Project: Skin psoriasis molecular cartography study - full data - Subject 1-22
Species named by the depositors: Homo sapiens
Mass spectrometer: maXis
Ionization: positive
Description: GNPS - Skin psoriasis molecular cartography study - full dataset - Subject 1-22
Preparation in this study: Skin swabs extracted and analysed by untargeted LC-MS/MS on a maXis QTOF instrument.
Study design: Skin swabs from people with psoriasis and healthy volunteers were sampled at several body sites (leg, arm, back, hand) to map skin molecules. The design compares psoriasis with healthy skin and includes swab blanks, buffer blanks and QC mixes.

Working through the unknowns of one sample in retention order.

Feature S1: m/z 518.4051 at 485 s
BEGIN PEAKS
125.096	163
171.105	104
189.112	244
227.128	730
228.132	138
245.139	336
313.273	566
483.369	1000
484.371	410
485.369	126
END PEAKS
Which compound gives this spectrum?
Best ion formula, uncertain: C28H56NO7+.
Peak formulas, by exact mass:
  483.369: C28H51O6+
  313.273: C19H37O3+
  245.139: C12H21O5+
  227.128: C12H19O4+
  189.112: C9H17O4+
  171.105: C12H13N+•
  125.096: C8H13O+

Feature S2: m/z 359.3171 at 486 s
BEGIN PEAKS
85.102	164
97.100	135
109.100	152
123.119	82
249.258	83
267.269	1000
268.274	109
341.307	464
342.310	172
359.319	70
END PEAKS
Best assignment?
Likely the lipid MG 18:0 (C21H42O4, [M+H]+).
Peak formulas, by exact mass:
  359.319: precursor
  341.307: C21H41O3+
  267.269: C18H35O+
  249.258: C18H33+
  109.100: C8H13+
  97.100: C7H13+
  85.102: C6H13+

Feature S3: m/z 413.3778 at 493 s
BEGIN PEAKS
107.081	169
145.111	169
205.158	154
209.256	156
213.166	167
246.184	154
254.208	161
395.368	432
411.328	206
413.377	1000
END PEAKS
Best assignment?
The ion is C29H49O+. Much of the strong signal is not assigned to this ion.

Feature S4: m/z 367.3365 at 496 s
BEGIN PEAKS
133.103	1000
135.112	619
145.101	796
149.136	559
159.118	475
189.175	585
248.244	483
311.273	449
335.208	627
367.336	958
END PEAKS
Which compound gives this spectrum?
Best ion formula, uncertain: C27H43+. This scan alone may not settle the call. Much of the strong signal is not assigned to this ion.

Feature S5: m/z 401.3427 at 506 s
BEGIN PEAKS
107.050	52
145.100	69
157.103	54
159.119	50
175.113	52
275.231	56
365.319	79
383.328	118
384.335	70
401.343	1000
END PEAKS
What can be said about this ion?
The ion is C27H45O2+.

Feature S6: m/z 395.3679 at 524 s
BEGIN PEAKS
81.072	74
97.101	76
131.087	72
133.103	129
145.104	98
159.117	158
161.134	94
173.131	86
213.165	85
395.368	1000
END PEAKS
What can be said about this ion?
Best ion formula, uncertain: C29H47+. This scan alone may not settle the call.

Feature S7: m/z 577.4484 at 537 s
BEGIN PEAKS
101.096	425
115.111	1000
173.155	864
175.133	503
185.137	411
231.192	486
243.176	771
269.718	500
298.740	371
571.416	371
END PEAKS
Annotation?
Best ion formula, uncertain: C35H61O6+. This scan alone may not settle the call. Much of the strong signal is not assigned to this ion.

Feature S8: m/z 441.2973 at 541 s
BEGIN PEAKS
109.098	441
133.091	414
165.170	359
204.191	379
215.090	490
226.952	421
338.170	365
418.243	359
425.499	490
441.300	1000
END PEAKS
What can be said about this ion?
Best ion formula, uncertain: C26H42NaO4+. Another ion of the same compound would help confirm this. Much of the strong signal is not assigned to this ion.

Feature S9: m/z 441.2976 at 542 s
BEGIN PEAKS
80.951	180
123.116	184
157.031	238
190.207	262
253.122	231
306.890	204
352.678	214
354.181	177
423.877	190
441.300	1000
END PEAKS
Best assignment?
Best ion formula, uncertain: C26H42NaO4+. Another ion of the same compound would help confirm this. Much of the strong signal is not assigned to this ion.

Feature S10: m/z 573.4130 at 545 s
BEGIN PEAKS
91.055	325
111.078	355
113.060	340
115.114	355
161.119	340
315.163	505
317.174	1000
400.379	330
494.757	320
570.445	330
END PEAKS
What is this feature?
The ion is C33H58NaO6+. This scan alone may not settle the call. Much of the strong signal is not assigned to this ion.

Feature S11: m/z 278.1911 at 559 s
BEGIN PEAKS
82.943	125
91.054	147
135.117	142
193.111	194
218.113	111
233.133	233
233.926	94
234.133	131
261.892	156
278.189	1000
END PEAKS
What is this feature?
Best ion formula, uncertain: C20H24N+.

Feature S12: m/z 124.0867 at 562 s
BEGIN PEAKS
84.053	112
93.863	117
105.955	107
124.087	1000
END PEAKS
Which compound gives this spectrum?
Best ion formula, uncertain: C6H10N3+.

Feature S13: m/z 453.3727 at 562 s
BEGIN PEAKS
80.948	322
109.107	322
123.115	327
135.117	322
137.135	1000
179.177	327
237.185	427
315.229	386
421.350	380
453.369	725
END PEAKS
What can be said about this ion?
Best ion formula, uncertain: C31H49O2+. Much of the strong signal is not assigned to this ion.

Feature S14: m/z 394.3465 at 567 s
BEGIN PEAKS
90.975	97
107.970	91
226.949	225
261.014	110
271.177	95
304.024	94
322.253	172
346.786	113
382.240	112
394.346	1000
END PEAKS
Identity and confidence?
Best ion formula, uncertain: C28H44N+.

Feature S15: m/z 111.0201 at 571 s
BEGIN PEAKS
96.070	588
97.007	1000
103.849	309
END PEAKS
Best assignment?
Likely formula C2H7O3P ([M+H]+, ion C2H8O3P+).

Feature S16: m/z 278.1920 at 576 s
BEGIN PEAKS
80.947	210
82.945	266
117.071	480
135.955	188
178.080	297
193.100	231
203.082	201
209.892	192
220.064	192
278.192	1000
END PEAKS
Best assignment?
Best ion formula, uncertain: C20H24N+. This scan alone may not settle the call. Much of the strong signal is not assigned to this ion.

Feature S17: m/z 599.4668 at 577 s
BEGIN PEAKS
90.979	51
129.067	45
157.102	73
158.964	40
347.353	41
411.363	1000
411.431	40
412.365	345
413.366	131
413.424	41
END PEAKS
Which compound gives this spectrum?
Best ion formula, uncertain: C38H63O5+. This scan alone may not settle the call.
Peak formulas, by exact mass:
  411.363: C29H47O+
  157.102: C12H13+
Candidates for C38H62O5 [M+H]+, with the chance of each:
  CCC(CCC(C)C1CCC2C3C(=O)C=C4CC(OC(=O)CCCCCCCC(=O)O)CCC4(C)C3CCC12C)C(C)C (in silico) (10%)
  not listed (90%)

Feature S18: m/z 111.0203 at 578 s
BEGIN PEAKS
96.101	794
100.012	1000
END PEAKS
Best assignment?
Best ion formula, uncertain: C2H8O3P+. This scan alone may not settle the call.

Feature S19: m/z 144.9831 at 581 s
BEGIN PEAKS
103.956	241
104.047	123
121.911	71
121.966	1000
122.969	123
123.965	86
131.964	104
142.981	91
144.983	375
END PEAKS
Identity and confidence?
Best ion formula, uncertain: C5H2N2NaS+. This scan alone may not settle the call. Much of the strong signal is not assigned to this ion.

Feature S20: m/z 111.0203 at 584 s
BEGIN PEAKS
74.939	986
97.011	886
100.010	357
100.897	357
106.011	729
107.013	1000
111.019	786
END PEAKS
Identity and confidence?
Best ion formula, uncertain: C2H8O3P+. This scan alone may not settle the call. Much of the strong signal is not assigned to this ion.

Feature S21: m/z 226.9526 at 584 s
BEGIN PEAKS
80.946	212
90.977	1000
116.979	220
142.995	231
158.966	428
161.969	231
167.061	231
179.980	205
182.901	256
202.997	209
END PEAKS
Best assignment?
Probably not a sample metabolite as such: salt cluster ion, C3H3O6Na4+. This scan alone may not settle the call.

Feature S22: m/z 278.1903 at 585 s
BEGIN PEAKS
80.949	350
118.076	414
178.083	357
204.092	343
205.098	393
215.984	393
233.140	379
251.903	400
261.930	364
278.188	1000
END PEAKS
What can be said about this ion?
Best ion formula, uncertain: C20H24N+. Much of the strong signal is not assigned to this ion.

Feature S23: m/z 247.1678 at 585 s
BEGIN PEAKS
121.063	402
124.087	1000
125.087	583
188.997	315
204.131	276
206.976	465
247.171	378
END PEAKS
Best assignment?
Best ion formula, uncertain: C12H19N6+. This scan alone may not settle the call.

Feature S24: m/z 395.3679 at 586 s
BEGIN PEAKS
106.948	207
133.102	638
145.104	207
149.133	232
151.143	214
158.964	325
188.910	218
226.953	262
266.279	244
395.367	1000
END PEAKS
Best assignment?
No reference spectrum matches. Formula: undetermined. Low-mass fragments fit 149.133 C11H17+, 133.102 C10H13+.

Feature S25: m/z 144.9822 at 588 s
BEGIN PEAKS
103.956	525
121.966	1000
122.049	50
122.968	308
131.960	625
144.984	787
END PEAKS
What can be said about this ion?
Reads as inorganic or metal-containing ion.

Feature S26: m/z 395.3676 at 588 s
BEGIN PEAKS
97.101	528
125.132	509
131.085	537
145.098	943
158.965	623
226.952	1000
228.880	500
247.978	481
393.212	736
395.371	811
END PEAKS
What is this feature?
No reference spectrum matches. Formula: undetermined. Low-mass fragments fit 131.085 C10H11+, 125.132 C9H17+, 97.101 C7H13+.

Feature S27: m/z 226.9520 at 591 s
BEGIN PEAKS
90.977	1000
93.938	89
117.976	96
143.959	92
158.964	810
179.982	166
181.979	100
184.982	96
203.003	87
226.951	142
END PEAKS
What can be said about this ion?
Reads as inorganic or metal-containing ion.

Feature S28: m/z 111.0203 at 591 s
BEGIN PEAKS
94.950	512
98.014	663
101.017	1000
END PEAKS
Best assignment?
Best ion formula, uncertain: C2H8O3P+. This scan alone may not settle the call.

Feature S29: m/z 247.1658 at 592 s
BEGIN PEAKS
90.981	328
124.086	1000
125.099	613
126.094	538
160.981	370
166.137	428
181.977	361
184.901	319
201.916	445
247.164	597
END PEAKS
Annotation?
The ion is C12H19N6+. This scan alone may not settle the call. Much of the strong signal is not assigned to this ion.

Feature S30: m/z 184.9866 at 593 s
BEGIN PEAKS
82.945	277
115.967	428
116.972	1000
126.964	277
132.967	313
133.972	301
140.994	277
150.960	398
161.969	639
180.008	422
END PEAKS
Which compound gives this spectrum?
Reads as inorganic or metal-containing ion. This scan alone may not settle the call.

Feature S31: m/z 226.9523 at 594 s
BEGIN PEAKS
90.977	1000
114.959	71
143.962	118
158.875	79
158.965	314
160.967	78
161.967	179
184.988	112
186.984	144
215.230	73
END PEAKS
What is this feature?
Probably not a sample metabolite as such: salt cluster ion, C3HO4F3Na3+. This scan alone may not settle the call.

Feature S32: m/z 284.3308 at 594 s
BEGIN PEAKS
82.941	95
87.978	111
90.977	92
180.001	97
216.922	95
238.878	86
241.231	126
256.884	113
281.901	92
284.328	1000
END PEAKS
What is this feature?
Best ion formula, uncertain: C19H42N+.

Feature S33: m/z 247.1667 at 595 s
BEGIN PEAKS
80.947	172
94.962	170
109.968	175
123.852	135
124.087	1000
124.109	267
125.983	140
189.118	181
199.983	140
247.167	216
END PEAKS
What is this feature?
The ion is C12H19N6+. This scan alone may not settle the call. Much of the strong signal is not assigned to this ion.

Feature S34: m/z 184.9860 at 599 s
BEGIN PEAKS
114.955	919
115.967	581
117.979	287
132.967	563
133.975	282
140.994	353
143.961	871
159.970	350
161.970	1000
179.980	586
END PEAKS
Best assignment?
Reads as inorganic or metal-containing ion. This scan alone may not settle the call.
